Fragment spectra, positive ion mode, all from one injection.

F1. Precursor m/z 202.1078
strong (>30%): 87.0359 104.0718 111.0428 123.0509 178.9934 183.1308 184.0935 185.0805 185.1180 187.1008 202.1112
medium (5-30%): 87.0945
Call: Precursor loses NH3 to 185.0805. Candidate ion formulas, none certain: C9H16NO4+ (score 0.80, explains 33%). Under C9H16NO4+: fragment formulas: 185.0805 C9H13O4+, 111.0428 C6H7O2+, 104.0718 C4H10NO2+. It comes off at 1.3 min.

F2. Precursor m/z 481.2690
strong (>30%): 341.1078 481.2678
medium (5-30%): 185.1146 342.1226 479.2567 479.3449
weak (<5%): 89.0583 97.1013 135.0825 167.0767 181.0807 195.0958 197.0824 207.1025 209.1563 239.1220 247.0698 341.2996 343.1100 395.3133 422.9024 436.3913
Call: Fragments with one fitting formula: 97.1013 C7H13+, 89.0583 C4H9O2+. It comes off at 7.5 min.

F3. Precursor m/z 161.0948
strong (>30%): 161.0976 [C11H13O+ (precursor)]
medium (5-30%): 135.0667 143.0854 [C11H11+ (H2O lost)] 146.0740
Call: Best ion formula, uncertain: C11H13O+. Estimated probability 0.90. It comes off at 4.8 min.
Candidates for C11H12O [M+H]+, with the chance of each: 4-methyl-4,4a-dihydronaphthalen-1-ol, CC1C=CC(O)=C2C=CC=CC21, p=0.04; 6,6-dimethylisochromene, CC1(C)C=CC2=COC=CC2=C1, p=0.04; 4a-methyl-3,4-dihydronaphthalen-2-one, CC12C=CC=CC1=CC(=O)CC2, p=0.03; something else, p=0.89

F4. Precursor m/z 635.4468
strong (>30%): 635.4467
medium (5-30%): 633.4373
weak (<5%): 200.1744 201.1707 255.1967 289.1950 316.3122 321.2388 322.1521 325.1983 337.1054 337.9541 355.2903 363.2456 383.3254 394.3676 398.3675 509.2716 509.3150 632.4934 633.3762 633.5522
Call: Best ion formula, uncertain: C35H64NaO8+. This ion alone may not settle the call. It comes off at 9.0 min.

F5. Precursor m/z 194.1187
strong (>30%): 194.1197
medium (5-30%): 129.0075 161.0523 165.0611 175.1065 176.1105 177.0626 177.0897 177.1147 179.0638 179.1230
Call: Best ion formula, uncertain: C11H16NO2+. A better scan would help confirm this. It comes off at 2.4 min.

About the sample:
Organism or sample type: Homo sapiens
Instrument: maXis
Material: skin swab
Method: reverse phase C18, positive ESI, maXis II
Extract: 80% methanol
Treatment: decomposition of donor body outdoors
Clinical group: deceased
Study: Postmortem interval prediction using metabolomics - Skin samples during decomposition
